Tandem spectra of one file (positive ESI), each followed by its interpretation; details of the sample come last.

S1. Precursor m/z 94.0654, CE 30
INTENSE, > 30 %: 94.0657 [C6H8N+ (precursor)] | FAINT, ≤ 10 %: 91.0544, 67.0552 [C5H7+ loss of HCN], 61.0293, 53.0394 [C4H5+ loss of C2H3N]
Interpretation: Tentative composition C6H8N+. (p = 0.89). Eluted at 10.8 min.

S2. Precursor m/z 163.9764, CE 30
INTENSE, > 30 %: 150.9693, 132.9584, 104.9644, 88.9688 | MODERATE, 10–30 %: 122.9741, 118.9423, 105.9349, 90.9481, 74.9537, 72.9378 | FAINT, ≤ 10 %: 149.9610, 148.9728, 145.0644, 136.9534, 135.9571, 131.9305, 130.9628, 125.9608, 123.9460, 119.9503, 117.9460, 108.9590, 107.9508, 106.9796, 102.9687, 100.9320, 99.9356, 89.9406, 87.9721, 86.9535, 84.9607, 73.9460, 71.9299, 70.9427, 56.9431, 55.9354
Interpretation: Reads as inorganic or metal-containing ion. (p = 0.80). Eluted at 10.8 min.

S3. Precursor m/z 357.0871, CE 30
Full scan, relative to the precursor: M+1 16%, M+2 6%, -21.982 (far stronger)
INTENSE, > 30 %: 198.0524 [C10H9NNaO2+ loss of C6H9NO2S], 182.0238, 71.0863 [C5H11+], 57.0709 [C4H9+] | MODERATE, 10–30 %: 181.0728, 117.0737 [C6H13S+], 93.0377 [C3H9OS+], 85.1017 [C6H13+], 77.0064 [C2H5OS+], 75.0272 [C3H7S+], 61.0113 [C2H5S+] | FAINT, ≤ 10 %: 357.0853 [C16H18N2NaO4S+ (precursor)], 285.1038 [C14H18N2NaOS+ loss of C2O3], 254.2103, 249.1848, 239.0792 [C12H12N2NaO2+ loss of C4H6O2S], 199.0557, 161.0967, 139.0755 [C8H11O2+], 135.0833, 131.0896, 119.0890, 115.0577 [C6H11S+], 113.0603 [C6H9O2+], 111.1177, 109.0647, 107.0534 [C4H11OS+], 105.0737 [C5H13S+], 103.0580 [C5H11S+], 99.0630, 97.1017 [C7H13+], 95.0169 [C2H7O2S+], 91.0585 [C4H11S+], 88.0763, 59.0322, 58.0660
Interpretation: [M+Na]+ of C16H18N2O4S; a weak lead is Penicillin G, CC1(C)SC2C(NC(=O)Cc3ccccc3)C(=O)N2C1C(=O)O or something close to it. (p = 0.58). Eluted at 10.9 min.
Chance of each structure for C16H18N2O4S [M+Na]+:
- Penicillin G, CC1(C)SC2C(NC(=O)Cc3ccccc3)C(=O)N2C1C(=O)O 0.58
- other 0.42

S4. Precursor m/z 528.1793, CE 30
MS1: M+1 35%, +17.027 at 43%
INTENSE, > 30 %: 309.1284, 174.0592 [C7H12NO2S+], 160.0431 [C6H10NO2S+] | MODERATE, 10–30 %: 263.1217 [C14H19N2OS+], 217.0639, 177.1015, 128.0531 [C6H10NS+] | FAINT, ≤ 10 %: 335.1029 [C19H15N2O4+ loss of C7H15NO3S], 310.1306, 292.0968, 273.0533, 220.0454, 218.0468, 191.8573, 189.0677, 185.1286, 176.0717 [C10H10NO2+], 175.0612, 172.0427, 161.0463, 148.0770, 146.0641 [C6H12NOS+], 136.0760 [C8H10NO+], 120.0813 [C8H10N+], 104.0535, 91.0552 [C7H7+], 76.8713, 55.9235
Interpretation: C26H30N3O7S+; most likely C26H29N3O7S as [M+H]+. No structure assigned. (p = 0.75). Eluted at 10.9 min.
Chance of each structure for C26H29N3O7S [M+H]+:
- CC1(C)SC(C(NC(=O)Cc2ccccc2)C(=O)O)N(C(=O)CNC(=O)Cc2ccccc2)C1C(=O)O 0.43
- other 0.57

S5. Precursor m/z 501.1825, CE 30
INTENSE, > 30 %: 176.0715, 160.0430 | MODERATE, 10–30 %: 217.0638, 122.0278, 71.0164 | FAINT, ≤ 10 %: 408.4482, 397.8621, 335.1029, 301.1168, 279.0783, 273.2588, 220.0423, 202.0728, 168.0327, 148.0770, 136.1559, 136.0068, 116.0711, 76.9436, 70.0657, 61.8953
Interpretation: Low-mass fragments fit 116.0711 C5H10NO2+, 70.0657 C4H8N+. Eluted at 10.9 min.

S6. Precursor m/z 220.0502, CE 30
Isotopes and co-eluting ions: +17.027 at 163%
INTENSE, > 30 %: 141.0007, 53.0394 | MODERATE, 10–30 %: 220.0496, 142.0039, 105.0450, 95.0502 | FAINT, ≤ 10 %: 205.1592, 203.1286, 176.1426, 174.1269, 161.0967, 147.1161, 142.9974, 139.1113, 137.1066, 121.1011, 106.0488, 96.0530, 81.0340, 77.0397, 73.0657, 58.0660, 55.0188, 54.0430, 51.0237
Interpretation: [M+H]+ of C12H10O2S, probably Diphenylsulfone, O=S(=O)(c1ccccc1)c1ccccc1. Class: Benzene and substituted derivatives. The selected precursor is its M+1 isotope peak. (p = 0.86). Eluted at 10.9 min.

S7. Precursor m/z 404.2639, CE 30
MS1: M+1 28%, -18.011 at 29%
INTENSE, > 30 %: 222.0779, 169.0871 [C9H13O3+], 137.0965 [C9H13O+], 123.0804 [C8H11O+], 117.0738, 115.0753 [C6H11O2+], 101.0603 [C5H9O2+], 99.0444 [C5H7O2+], 97.0654 [C6H9O+], 95.0863 [C7H11+], 85.1018 [C6H13+], 75.0265, 71.0862 [C5H11+], 57.0709 [C4H9+] | MODERATE, 10–30 %: 311.8524, 299.2178, 149.0233 [C8H5O3+], 113.0603 [C6H9O2+], 111.0799 [C7H11O+], 109.0647 [C7H9O+], 93.0376, 91.0585, 88.0763, 81.9663, 79.0503, 58.0660
Interpretation: Tentative composition C20H38NO7+. A better scan would help confirm this. (p = 0.80). Eluted at 10.9 min.

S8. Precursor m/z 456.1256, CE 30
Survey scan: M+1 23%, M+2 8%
INTENSE, > 30 %: 176.0715 [C10H10NO2+], 160.0431 [C6H10NO2S+] | MODERATE, 10–30 %: 217.0637, 148.0752 [C9H10NO+], 122.0278 [C3H8NO2S+] | FAINT, ≤ 10 %: 335.1087, 317.0933, 279.0781, 220.0422, 218.0682, 203.0819, 179.0491, 177.0733, 161.0385, 120.0812 [C8H10N+], 116.0710, 114.0380 [C5H8NS+], 91.0549, 76.0225, 70.0656
Interpretation: [M+H]+ of C19H25N3O6S2; a weak lead is benzylpenicilloyl-cysteine, CC1(C)SC(C(NC(=O)Cc2ccccc2)C(=O)NC(CS)C(=O)O)NC1C(=O)O or something close to it. Class: Carboxylic acids and derivatives. (p = 0.61). Eluted at 11.0 min.
Chance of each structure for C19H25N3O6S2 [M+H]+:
- benzylpenicilloyl-cysteine, CC1(C)SC(C(NC(=O)Cc2ccccc2)C(=O)NC(CS)C(=O)O)NC1C(=O)O 0.61
- other 0.39

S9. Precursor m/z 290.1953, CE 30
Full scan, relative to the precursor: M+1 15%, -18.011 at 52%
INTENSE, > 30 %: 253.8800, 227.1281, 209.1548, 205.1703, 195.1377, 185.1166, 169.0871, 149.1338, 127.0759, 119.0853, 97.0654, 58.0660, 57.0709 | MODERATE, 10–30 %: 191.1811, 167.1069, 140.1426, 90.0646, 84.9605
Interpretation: Tentative composition C14H28NO5+. This spectrum alone may not be enough to confirm it. Eluted at 11.0 min.

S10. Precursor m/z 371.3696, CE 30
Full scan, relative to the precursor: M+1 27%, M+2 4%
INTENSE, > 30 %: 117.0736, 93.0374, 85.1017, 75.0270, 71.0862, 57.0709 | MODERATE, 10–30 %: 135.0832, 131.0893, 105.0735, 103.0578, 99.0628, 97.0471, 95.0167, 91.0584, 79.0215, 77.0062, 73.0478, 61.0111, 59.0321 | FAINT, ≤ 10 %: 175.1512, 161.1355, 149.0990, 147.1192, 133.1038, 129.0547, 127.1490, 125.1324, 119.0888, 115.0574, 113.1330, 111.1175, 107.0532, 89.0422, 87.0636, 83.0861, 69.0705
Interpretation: Low-mass fragments fit 113.1330 C8H17+, 111.1175 C8H15+, 85.1017 C6H13+, 83.0861 C6H11+, 71.0862 C5H11+, 69.0705 C5H9+. Eluted at 11.0 min.

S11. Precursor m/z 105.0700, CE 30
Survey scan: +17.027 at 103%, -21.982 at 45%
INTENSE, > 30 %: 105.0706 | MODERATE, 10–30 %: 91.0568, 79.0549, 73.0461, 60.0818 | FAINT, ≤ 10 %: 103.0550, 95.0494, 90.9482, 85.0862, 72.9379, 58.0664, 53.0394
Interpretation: Tentative composition C8H9+. Eluted at 11.0 min.

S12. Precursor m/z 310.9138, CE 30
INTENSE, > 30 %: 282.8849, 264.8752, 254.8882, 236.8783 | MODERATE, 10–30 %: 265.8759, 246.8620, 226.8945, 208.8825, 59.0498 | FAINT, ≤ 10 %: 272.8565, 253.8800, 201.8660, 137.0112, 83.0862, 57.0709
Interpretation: Reads as inorganic or metal-containing ion. (p = 0.80). Eluted at 11.1 min.

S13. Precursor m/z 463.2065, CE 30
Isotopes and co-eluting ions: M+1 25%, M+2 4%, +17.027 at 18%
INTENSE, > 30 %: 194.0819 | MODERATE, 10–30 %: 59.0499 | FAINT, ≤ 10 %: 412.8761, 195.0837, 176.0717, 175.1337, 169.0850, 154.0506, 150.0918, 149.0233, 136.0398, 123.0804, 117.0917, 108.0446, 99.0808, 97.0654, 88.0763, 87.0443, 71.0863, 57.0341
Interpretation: Formula candidates: C23H31N2O8+ 0.72. Top candidate: [M+H]+ of C23H30N2O8. Under C23H31N2O8+: assigned ions: 194.0819 C10H12NO3+, 136.0398 C7H6NO2+, 117.0917 C6H13O2+, 59.0499 C3H7O+. Eluted at 11.1 min.

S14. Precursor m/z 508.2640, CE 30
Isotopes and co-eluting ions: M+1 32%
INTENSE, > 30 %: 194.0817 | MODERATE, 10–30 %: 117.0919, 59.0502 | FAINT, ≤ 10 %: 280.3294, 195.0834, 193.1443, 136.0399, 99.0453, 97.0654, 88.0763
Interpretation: Low-mass fragments fit 117.0919 C6H13O2+, 88.0763 C4H10NO+. Formula candidates: C25H38N3O8+ 0.44. Eluted at 11.1 min.

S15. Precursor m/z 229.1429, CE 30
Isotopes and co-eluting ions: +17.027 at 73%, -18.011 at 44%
INTENSE, > 30 %: 229.1444 [C12H21O4+ (precursor)], 165.1269, 147.1177 [C11H15+ loss of CH6O4], 88.0763, 81.0707 [C6H9+ loss of C6H12O4] | MODERATE, 10–30 %: 211.1339 [C12H19O3+ loss of H2O], 193.1239 [C12H17O2+ loss of 2 H2O], 175.1117 [C12H15O+ loss of 3 H2O], 157.1020 [C12H13+ loss of H8O4], 151.1138, 123.1167 [C9H15+ loss of C3H6O4], 121.1024 [C9H13+ loss of C3H8O4], 119.0853 [C9H11+ loss of C3H10O4], 115.0765 [C6H11O2+ loss of C6H10O2], 109.1014 [C8H13+ loss of C4H8O4], 107.0859 [C8H11+ loss of C4H10O4], 99.0808 [C6H11O+ loss of C6H10O3], 96.9956, 95.0863 [C7H11+ loss of C5H10O4], 91.0552 [C7H7+ loss of C5H14O4], 83.0862 [C6H11+ loss of C6H10O4], 69.0707 [C5H9+ loss of C7H12O4], 67.0552 [C5H7+ loss of C7H14O4], 57.0709 [C4H9+ loss of C8H12O4] | FAINT, ≤ 10 %: 212.1648, 141.0914 [C8H13O2+ loss of C4H8O2], 137.0965 [C9H13O+ loss of C3H8O3], 135.0804 [C9H11O+ loss of C3H10O3], 133.9499, 133.1011 [C10H13+ loss of C2H8O4], 132.0659, 85.0653 [C5H9O+ loss of C7H12O3], 78.9857, 71.0863 [C5H11+ loss of C7H10O4], 58.0660
Interpretation: C12H21O4+; most likely C12H20O4 as [M+H]+. No structure assigned. (p = 0.89). Eluted at 11.1 min.

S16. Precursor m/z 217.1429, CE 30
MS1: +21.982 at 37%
INTENSE, > 30 %: 139.1111, 121.1010 [C9H13+ loss of C2H8O4] | MODERATE, 10–30 %: 217.1442 [C11H21O4+ (precursor)], 202.9639, 186.9698, 173.0807 [C8H13O4+ loss of C3H8], 171.1490, 155.0709 [C8H11O3+ loss of C3H10O], 149.0975 [C10H13O+ loss of CH8O3], 111.1176 [C8H15+ loss of C3H6O4], 97.1017 [C7H13+ loss of C4H8O4], 95.0863 [C7H11+ loss of C4H10O4], 93.0708 [C7H9+ loss of C4H12O4], 81.0707 [C6H9+ loss of C5H12O4], 69.0707 [C5H9+ loss of C6H12O4], 58.0660 | FAINT, ≤ 10 %: 203.1286 [C10H19O4+ loss of CH2], 198.1875, 188.9248, 184.1340, 170.9139, 167.1069 [C10H15O2+ loss of CH6O2], 143.9591, 135.1176 [C10H15+ loss of CH6O4], 131.0853 [C10H11+ loss of CH10O4], 130.0327, 128.9510, 125.0967 [C8H13O+ loss of C3H8O3], 122.1059, 107.0859 [C8H11+ loss of C3H10O4], 100.1121, 83.0496 [C5H7O+ loss of C6H14O3], 80.9490, 67.0552 [C5H7+ loss of C6H14O4], 57.0709 [C4H9+ loss of C7H12O4], 55.0552 [C4H7+ loss of C7H14O4]
Interpretation: [M+H]+ of C11H20O4; best candidate, uncertain: 10-Methoxy-10-oxodecanoic acid, COC(=O)CCCCCCCCC(=O)O. (p = 0.57). Eluted at 11.2 min.
Chance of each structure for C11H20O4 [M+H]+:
- 10-Methoxy-10-oxodecanoic acid, COC(=O)CCCCCCCCC(=O)O 0.57
- Undecanedioic acid, O=C(O)CCCCCCCCCC(=O)O 0.21
- other 0.22

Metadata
Organism or sample type: Homo sapiens
Acquired on: Agilent 6545 QTOF
Extract: 80% methanol
Genotype: KDM2B knockdown (shKDM2B)
Strain: MDA-MB-231
Material: breast cancer cells
Sample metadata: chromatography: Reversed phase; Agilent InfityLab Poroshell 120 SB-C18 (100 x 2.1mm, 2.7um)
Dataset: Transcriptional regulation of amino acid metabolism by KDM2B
